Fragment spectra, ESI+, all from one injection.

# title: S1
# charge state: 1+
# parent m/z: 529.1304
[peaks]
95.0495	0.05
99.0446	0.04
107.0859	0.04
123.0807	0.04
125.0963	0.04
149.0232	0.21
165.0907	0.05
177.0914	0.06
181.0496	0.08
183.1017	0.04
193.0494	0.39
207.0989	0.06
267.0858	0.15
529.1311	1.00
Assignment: By mass alone: 107.0859 C8H11+, 99.0446 C5H7O2+, 95.0495 C6H7O+. Eluted at 187 s.

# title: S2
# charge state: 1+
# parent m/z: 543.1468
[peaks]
83.0496	0.02 = C5H7O+
101.0601	0.02 = C5H9O2+
137.0596	0.01 = C8H9O2+
149.0232	0.26 = C8H5O3+
150.0266	0.02
153.0887	0.01 = C7H14NaO2+
181.0495	0.03 = C9H9O4+
193.0495	0.04 = C10H9O4+
233.0419	0.02 = C10H10NaO5+
249.0751	0.03 = C13H13O5+
311.1124	0.03 = C15H19O7+
333.0939	0.07 = C15H18NaO7+
351.1039	0.04 = C15H20NaO8+
543.1465	1.00 = precursor
Assignment: Likely formula C25H28O12 ([M+Na]+, ion C25H28NaO12+). Eluted at 188 s.

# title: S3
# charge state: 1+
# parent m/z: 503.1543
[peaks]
83.0496	0.12 = C5H7O+
89.0602	0.06 = C4H9O2+
101.0601	0.06 = C5H9O2+
149.0233	1.00 = C8H5O3+
150.0266	0.10
193.0494	0.32 = C10H9O4+
194.0529	0.05
249.0753	0.10 = C13H13O5+
311.1119	0.16 = C15H19O7+
Assignment: Ion formula probably C25H27O11+. Eluted at 188 s.

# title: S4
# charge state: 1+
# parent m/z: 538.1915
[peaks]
83.0497	0.06 = C5H7O+
149.0233	1.00 = C8H5O3+
150.0266	0.09
181.0494	0.08 = C9H9O4+
193.0494	0.57 = C10H9O4+
194.0527	0.07
237.0753	0.04 = C12H13O5+
249.0751	0.05 = C13H13O5+
311.1120	0.18 = C15H19O7+
503.1543	0.05 = C25H27O11+ (H2O + NH3 lost)
Assignment: Ion formula probably C25H32NO12+. Eluted at 188 s.

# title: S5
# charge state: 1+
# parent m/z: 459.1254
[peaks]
99.0443	0.05 = C5H7O2+
107.0858	0.04 = C8H11+
125.0962	0.05
149.0232	1.00 = C8H5O3+
150.0266	0.10
193.0494	0.85 = C10H9O4+
194.0528	0.10
205.0491	0.04 = C11H9O4+
237.0754	0.51 = C12H13O5+
238.0786	0.08
267.0859	0.23 = C13H15O6+
Assignment: Likely formula C21H24O10 ([M+Na]+, ion C21H24NaO10+). Another ion of the same compound would help confirm this. Eluted at 200 s.

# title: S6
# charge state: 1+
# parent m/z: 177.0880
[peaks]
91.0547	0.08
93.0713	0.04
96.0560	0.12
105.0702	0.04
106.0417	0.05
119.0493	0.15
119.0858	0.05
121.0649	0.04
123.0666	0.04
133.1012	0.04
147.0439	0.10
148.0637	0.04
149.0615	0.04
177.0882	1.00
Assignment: By mass alone: 121.0649 C8H9O+, 105.0702 C8H9+. Eluted at 211 s.

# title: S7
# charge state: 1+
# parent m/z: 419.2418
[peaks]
81.0712	0.05
93.0703	0.05 = C7H9+
99.0444	0.13 = C5H7O2+
123.0805	0.08
125.0961	0.06
163.0730	0.05
167.0699	0.07 = C9H11O3+
177.0884	0.09
193.0493	0.14 = C10H9O4+
207.0988	0.07
243.1222	0.06 = C12H19O5+
330.1090	0.05
401.2299	0.06
419.2420	1.00 = precursor
Assignment: Ion formula probably C24H35O6+. Eluted at 212 s.

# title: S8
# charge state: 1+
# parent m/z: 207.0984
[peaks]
91.0546	0.19 = C7H7+
93.0339	0.15 = C6H5O+
93.0702	0.15 = C7H9+
106.0416	0.26 = C7H6O+•
119.0492	0.21 = C8H7O+ (C4H8O2 lost)
121.0649	0.40 = C8H9O+ (C4H6O2 lost)
147.0439	0.26 = C9H7O2+ (C3H8O lost)
149.0596	0.62 = C9H9O2+ (C3H6O lost)
151.0752	0.19 = C9H11O2+ (C3H4O lost)
153.0908	0.15 = C9H13O2+ (C3H2O lost)
164.0465	0.25 = C9H8O3+•
177.0548	0.29 = C10H9O3+ (C2H6 lost)
177.0881	1.00
179.0700	0.31 = C10H11O3+ (C2H4 lost)
Assignment: Ion formula probably C12H15O3+. Eluted at 212 s.

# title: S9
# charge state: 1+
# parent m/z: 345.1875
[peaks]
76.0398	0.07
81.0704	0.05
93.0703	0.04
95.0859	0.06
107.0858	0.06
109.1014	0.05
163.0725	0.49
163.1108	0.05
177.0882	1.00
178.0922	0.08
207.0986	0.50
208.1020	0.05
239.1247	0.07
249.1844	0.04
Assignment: By mass alone: 107.0858 C8H11+, 95.0859 C7H11+, 81.0704 C6H9+, 76.0398 C2H6NO2+. Eluted at 214 s.

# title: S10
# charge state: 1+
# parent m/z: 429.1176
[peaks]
93.0703	0.04 = C7H9+
95.0858	0.05 = C7H11+
99.0444	0.05 = C5H7O2+
107.0858	0.05 = C8H11+
123.0805	0.04
125.0961	0.07
149.0232	0.34 = C8H5O3+
193.0493	1.00 = C10H9O4+
194.0527	0.13
237.0754	0.90 = C12H13O5+
238.0787	0.14
Assignment: Ion formula probably C22H21O9+. Class: Carboxylic acids and derivatives. Eluted at 214 s.

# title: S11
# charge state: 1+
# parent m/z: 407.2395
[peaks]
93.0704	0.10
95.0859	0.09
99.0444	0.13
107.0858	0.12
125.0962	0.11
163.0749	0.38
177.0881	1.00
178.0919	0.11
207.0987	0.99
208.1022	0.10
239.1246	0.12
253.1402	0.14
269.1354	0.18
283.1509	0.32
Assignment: By mass alone: 107.0858 C8H11+, 99.0444 C5H7O2+, 95.0859 C7H11+, 93.0704 C7H9+. Tentative formulas, best first: C21H36NaO6+ (score 0.09, explains 89%). Eluted at 222 s.

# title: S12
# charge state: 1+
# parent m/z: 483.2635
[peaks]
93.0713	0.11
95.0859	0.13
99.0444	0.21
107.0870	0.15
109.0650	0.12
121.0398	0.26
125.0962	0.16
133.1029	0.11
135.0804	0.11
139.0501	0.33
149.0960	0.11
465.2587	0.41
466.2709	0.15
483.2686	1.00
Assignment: By mass alone: 139.0501 C6H7N2O2+, 109.0650 C7H9O+, 99.0444 C5H7O2+, 95.0859 C7H11+. Eluted at 222 s.

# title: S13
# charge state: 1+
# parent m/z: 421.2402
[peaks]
177.0881	1.00
178.0920	0.08
207.0986	0.77
208.1018	0.08
253.1403	0.06 = C9H21N2O6+
283.1508	0.36 = C10H23N2O7+
284.1534	0.06
301.1615	0.05 = C11H21N6O4+
329.1925	0.05 = C13H25N6O4+ (C3H8O3 lost)
Assignment: [M+H]+ of C16H32N6O7, probably COCOCN(COC)c1nc(N(COC)COC)nc(N(COC)COC)n1. Class: Organonitrogen compounds. Eluted at 222 s.
Chance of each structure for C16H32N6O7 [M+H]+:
COCOCN(COC)c1nc(N(COC)COC)nc(N(COC)COC)n1, p=0.76
something else, p=0.24

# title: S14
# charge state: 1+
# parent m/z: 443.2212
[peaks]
95.0859	0.03 = C7H11+
99.0444	0.03 = C5H7O2+
107.0870	0.04
109.0650	0.03 = C7H9O+
109.1027	0.03
125.0961	0.05
177.0883	0.15
207.0987	0.09
381.1852	0.19 = C14H26N6NaO5+ (C2H6O2 lost)
382.1876	0.04
383.2011	0.07 = C14H28N6NaO5+ (C2H4O2 lost)
413.2116	0.14 = C15H30N6NaO6+ (CH2O lost)
414.2142	0.03
443.2217	1.00 = precursor
Assignment: [M+Na]+ of C16H32N6O7, probably COCOCN(COC)c1nc(N(COC)COC)nc(N(COC)COC)n1. Class: Organonitrogen compounds. Another ion of the same compound would help confirm this. Eluted at 223 s.

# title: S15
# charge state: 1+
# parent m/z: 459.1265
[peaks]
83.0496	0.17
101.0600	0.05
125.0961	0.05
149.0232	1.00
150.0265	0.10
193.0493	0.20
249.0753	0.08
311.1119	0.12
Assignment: By mass alone: 101.0600 C5H9O2+, 83.0496 C5H7O+. Eluted at 230 s.

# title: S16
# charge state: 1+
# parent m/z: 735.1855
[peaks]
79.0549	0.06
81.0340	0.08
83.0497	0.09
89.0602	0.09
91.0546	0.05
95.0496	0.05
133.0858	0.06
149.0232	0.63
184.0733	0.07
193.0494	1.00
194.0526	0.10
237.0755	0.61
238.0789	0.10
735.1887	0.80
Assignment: By mass alone: 89.0602 C4H9O2+, 83.0497 C5H7O+, 81.0340 C5H5O+, 79.0549 C6H7+. Tentative formulas, best first: C30H36N2NaO18+ (score 0.34, explains 100%). Eluted at 233 s.

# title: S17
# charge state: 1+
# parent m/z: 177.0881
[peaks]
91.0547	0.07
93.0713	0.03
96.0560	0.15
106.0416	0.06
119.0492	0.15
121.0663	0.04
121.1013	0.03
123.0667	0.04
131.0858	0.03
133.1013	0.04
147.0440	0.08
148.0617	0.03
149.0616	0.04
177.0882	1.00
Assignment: Ion formula probably C9H14NaO2+. Another ion of the same compound would help confirm this. Eluted at 235 s.

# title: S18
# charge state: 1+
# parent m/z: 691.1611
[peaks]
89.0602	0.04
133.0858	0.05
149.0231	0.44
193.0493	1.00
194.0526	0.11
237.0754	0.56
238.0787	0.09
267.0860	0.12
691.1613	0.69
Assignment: Tentative formulas, best first: C30H31N2O17+ (score 0.11, explains 94%). Eluted at 246 s.

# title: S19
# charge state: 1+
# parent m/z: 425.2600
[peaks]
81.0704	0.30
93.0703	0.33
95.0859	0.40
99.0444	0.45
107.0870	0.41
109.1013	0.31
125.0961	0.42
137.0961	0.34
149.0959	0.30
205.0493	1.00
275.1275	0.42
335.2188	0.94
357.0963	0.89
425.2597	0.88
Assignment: By mass alone: 109.1013 C8H13+, 99.0444 C5H7O2+, 95.0859 C7H11+, 93.0703 C7H9+, 81.0704 C6H9+. Eluted at 249 s.

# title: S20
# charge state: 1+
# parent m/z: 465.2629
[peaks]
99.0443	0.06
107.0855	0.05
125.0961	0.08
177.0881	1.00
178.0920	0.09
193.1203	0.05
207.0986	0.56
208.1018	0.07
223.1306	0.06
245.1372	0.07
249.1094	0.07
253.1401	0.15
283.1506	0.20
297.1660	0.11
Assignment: By mass alone: 107.0855 C8H11+, 99.0443 C5H7O2+. Eluted at 252 s.

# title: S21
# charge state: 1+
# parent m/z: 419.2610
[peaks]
177.0881	1.00
178.0920	0.08
193.1195	0.05 = C8H13N6+
207.0986	0.38
208.1019	0.04
253.1403	0.11 = C9H21N2O6+
267.1559	0.04 = C10H23N2O6+
283.1508	0.07
297.1664	0.09
Assignment: [M+H]+ of C17H34N6O6; a weak lead is COCCN(COC)c1nc(N(CCOC)COC)nc(N(COC)COC)n1 or something close to it. Eluted at 258 s.
Chance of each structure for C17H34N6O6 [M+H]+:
COCCN(COC)c1nc(N(CCOC)COC)nc(N(COC)COC)n1, p=0.41
something else, p=0.59

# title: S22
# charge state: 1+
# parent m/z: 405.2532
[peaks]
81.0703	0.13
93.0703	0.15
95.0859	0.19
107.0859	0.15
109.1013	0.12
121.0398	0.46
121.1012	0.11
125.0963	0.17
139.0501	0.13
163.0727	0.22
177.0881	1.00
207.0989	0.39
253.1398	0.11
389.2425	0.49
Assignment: By mass alone: 139.0501 C6H7N2O2+, 121.1012 C9H13+, 109.1013 C8H13+, 107.0859 C8H11+, 95.0859 C7H11+, 93.0703 C7H9+, 81.0703 C6H9+. Eluted at 260 s.

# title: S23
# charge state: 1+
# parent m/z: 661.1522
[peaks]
149.0232	0.26 = C8H5O3+
193.0494	1.00 = C10H9O4+
194.0527	0.11
237.0755	0.94 = C12H13O5+
238.0788	0.14
661.1520	0.62 = precursor
Assignment: Likely formula C32H30O14 ([M+Na]+, ion C32H30NaO14+). Class: Benzene and substituted derivatives. Eluted at 260 s.
Chance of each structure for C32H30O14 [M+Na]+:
O=C(OCCO)c1ccc(C(=O)OCCOC(=O)c2ccc(C(=O)OCCOC(=O)c3ccc(C(=O)OCCO)cc3)cc2)cc1, p=0.46
O=C(OCCO)c1cccc(C(=O)OCCOC(=O)c2ccc(C(=O)OCCOC(=O)c3cccc(C(=O)OCCO)c3)cc2)c1, p=0.03
something else, p=0.51

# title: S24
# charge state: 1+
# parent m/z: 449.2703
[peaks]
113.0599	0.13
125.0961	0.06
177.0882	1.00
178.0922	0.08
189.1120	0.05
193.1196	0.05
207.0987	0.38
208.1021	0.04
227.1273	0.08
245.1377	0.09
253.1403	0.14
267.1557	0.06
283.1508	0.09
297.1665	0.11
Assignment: By mass alone: 113.0599 C6H9O2+. Eluted at 268 s.

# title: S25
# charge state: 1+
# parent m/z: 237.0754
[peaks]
149.0232	0.50 = C8H5O3+ (C4H8O2 lost)
150.0265	0.04
193.0493	1.00 = C10H9O4+ (C2H4O lost)
194.0527	0.13
237.0753	0.42 = precursor
Assignment: Likely formula C12H12O5 ([M+H]+, ion C12H13O5+). Eluted at 270 s.
Chance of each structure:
O=C1OCCOCCOC(=O)c2cccc1c2 as [M+H]+, p=0.13
O=C1OCCOCCOC(=O)c2ccc1cc2 as [M+H]+, p=0.12
O=C1OCCOCCOC(=O)c2ccccc21 as [M+H]+, p=0.08
Bis(2-Hydroxyethyl) terephthalate, O=C(OCCO)c1ccc(C(=O)OCCO)cc1 as [M+H-H2O]+, p=0.06
something else, p=0.61

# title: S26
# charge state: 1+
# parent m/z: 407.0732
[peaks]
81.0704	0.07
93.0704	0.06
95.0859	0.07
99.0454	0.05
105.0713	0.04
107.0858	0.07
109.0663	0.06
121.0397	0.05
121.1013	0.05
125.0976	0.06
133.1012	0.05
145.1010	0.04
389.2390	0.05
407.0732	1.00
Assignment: Ion formula probably C20H16NaO8+. Eluted at 270 s.

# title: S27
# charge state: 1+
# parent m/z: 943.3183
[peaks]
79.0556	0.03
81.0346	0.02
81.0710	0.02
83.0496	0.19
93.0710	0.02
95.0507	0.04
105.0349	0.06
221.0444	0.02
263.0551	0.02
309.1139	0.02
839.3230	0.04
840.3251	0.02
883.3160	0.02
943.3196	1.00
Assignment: By mass alone: 83.0496 C5H7O+. Eluted at 282 s.

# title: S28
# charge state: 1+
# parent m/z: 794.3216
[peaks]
83.0496	1.00 = C5H7O+
227.1278	0.08 = C12H19O4+
335.1278	0.09 = C21H19O4+
339.1215	0.08 = C20H19O5+
353.1377	0.13 = C21H21O5+
363.1223	0.09 = C22H19O5+
381.1330	0.18 = C22H21O6+
399.1432	0.18 = C22H23O7+
413.1591	0.09 = C23H25O7+
423.1430	0.09 = C24H23O7+
427.1383	0.10 = C23H23O8+
441.1534	0.18 = C24H25O8+
459.1648	0.21 = C24H27O9+
501.1751	0.12 = C26H29O10+
Assignment: Ion formula probably C38H52NO17+. Eluted at 289 s.

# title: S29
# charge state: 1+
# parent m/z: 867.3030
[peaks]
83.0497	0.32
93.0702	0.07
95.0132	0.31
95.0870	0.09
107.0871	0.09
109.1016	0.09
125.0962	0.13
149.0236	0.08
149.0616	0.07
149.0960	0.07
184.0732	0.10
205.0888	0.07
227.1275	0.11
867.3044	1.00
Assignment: By mass alone: 109.1016 C8H13+, 95.0132 C5H3O2+, 93.0702 C7H9+, 83.0497 C5H7O+. Eluted at 305 s.

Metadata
Listed for the study as a whole: Homo sapiens, environmental samples
MS platform: Orbitrap (Q-Exactive)
Study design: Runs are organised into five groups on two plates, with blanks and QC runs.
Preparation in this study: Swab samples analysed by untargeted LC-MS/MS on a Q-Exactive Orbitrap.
Material: swab
MassIVE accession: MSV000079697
